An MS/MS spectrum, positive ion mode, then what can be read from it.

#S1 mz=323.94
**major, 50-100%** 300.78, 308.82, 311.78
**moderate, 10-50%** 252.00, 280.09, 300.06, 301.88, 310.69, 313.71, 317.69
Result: Likely inorganic or metal-containing ion. RT 1.7 min.

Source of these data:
Instrument: LTQ Advantage Max spectrometer
Run type: standard
Method: LTQ Advantage Max
Data set: Cyanobacteria, secondary metabolites
